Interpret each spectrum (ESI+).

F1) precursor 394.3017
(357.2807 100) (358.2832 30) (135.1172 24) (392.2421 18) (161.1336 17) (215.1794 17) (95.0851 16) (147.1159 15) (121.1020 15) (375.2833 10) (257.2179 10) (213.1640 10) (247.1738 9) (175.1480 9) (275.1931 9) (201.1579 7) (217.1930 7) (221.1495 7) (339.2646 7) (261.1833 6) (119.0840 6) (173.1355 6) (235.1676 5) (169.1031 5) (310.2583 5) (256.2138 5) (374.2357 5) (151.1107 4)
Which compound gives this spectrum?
Ion formula probably C24H41O4+. What was isolated is the M+1 isotope of that ion. Confidence 0.57. Eluted at 6.4 min.

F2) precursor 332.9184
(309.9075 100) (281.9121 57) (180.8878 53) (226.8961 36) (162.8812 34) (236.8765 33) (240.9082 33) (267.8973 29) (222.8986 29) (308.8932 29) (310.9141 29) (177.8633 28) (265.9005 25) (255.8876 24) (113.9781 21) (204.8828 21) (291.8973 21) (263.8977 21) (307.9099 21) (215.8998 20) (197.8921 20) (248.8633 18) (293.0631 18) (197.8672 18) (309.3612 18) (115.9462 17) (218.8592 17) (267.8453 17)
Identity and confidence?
Likely inorganic or metal-containing ion. Confidence 0.65. Eluted at 15.0 min.

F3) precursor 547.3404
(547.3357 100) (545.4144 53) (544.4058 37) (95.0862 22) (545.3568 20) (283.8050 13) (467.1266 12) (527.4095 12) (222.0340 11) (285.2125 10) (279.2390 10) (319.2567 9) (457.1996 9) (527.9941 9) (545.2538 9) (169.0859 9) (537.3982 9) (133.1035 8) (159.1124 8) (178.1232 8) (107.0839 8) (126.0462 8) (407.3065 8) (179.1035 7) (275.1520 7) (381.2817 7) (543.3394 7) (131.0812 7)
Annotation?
Low-mass fragments fit 131.0812 C5H11N2O2+, 95.0862 C7H11+. No confident formula. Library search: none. Eluted at 11.4 min.

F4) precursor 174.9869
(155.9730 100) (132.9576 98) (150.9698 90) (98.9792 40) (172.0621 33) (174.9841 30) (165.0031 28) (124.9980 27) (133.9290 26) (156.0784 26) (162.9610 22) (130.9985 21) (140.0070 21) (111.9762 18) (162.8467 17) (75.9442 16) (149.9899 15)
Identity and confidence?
Likely inorganic or metal-containing ion. Confidence 0.65. Eluted at 1.6 min.

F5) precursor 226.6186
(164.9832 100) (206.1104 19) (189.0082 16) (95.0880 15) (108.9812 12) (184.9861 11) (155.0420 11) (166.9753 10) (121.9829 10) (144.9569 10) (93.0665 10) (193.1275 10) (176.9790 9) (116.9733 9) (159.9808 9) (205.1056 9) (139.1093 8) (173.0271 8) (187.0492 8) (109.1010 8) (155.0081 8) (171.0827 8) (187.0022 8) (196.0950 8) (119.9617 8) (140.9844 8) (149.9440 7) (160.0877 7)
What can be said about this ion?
No confident formula. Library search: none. Eluted at 9.2 min.

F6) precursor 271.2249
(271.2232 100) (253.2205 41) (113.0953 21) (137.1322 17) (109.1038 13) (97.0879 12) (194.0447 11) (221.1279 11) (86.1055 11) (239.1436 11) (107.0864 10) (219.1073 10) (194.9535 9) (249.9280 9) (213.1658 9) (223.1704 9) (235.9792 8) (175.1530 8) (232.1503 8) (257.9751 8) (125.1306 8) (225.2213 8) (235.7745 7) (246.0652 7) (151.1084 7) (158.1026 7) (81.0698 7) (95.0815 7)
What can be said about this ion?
Low-mass fragments fit 137.1322 C10H17+, 81.0698 C6H9+. No confident formula. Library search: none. Eluted at 7.7 min.

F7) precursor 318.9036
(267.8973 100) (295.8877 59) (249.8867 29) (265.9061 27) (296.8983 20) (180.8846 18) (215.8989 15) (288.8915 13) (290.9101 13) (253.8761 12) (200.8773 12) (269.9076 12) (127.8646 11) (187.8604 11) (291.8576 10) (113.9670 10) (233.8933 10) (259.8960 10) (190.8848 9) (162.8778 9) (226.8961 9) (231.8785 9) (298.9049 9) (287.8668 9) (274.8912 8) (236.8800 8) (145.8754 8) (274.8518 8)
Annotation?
Likely inorganic or metal-containing ion. Confidence 0.65. Eluted at 15.0 min.

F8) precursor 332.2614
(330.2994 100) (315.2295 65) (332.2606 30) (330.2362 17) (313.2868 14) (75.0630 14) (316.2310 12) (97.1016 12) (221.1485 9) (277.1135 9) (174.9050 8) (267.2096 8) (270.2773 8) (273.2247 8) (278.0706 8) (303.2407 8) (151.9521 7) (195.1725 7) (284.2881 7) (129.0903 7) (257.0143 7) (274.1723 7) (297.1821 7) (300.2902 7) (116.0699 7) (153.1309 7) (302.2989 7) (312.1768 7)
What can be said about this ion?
Low-mass fragments fit 116.0699 C5H10NO2+, 97.1016 C7H13+. No confident formula. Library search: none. Eluted at 7.1 min.

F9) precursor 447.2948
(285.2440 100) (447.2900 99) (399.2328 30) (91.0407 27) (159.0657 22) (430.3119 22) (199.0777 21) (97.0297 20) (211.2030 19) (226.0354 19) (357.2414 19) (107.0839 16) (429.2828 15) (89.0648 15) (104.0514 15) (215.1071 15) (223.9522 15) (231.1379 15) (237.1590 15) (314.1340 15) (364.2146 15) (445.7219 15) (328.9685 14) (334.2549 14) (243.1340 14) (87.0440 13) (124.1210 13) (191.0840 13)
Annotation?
Neutral losses: C6H10O5 to 285.2440. Low-mass fragments fit 87.0440 C4H7O2+. No confident formula. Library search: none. Eluted at 7.3 min.

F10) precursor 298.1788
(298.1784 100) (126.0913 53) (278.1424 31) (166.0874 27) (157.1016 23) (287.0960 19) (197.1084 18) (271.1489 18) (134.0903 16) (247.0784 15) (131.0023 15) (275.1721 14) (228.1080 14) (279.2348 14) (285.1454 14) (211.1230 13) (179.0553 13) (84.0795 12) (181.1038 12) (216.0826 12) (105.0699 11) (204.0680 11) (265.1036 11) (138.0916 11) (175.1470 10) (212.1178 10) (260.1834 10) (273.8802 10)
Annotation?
Ion formula probably C19H24NO2+. A better scan would help confirm this. Much of the strong signal is not assigned to this ion. Eluted at 4.2 min.

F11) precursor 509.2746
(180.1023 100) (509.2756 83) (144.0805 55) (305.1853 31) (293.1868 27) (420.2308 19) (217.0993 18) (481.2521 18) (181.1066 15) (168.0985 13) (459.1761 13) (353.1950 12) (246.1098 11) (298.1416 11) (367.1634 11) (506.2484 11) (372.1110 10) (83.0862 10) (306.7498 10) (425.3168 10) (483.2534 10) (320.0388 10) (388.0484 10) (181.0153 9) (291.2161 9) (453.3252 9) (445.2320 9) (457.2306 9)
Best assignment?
Low-mass fragments fit 144.0805 C10H10N+, 83.0862 C6H11+. No confident formula. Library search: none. Eluted at 4.2 min.

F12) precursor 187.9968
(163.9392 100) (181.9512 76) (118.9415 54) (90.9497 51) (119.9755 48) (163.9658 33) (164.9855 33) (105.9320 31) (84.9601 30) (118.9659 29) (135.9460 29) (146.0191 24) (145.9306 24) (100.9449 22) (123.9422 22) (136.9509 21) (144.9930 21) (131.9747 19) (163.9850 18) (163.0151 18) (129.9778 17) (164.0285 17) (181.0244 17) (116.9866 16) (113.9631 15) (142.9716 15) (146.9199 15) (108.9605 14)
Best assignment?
Likely inorganic or metal-containing ion. Confidence 0.65. Eluted at 15.0 min.

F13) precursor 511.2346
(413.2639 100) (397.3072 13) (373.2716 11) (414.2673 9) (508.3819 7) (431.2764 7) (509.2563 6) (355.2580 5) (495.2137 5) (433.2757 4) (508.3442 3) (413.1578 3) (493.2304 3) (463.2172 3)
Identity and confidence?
Likely formula C24H40O8S ([M+Na]+, ion C24H40NaO8S+). Eluted at 5.0 min.

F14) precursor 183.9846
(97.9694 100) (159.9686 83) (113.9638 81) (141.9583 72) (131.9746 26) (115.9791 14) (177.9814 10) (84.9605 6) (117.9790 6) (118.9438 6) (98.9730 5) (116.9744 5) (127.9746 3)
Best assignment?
Likely inorganic or metal-containing ion. Confidence 0.80. Eluted at 15.0 min.

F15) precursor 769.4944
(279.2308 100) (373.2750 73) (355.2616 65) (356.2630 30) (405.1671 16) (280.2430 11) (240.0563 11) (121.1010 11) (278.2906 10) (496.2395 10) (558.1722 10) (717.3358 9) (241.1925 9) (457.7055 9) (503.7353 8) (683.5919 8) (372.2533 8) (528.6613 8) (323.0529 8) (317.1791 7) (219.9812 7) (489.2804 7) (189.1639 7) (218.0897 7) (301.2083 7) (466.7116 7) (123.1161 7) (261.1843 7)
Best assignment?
Low-mass fragments fit 123.1161 C9H15+, 121.1010 C9H13+. No confident formula. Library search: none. Eluted at 5.7 min.

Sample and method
Sample origin: Mus musculus
Mass spectrometer: maXis
Preparation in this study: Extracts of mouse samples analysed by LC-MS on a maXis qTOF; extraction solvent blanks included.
Genotype: wild type
Model: MUP-uPA
Study: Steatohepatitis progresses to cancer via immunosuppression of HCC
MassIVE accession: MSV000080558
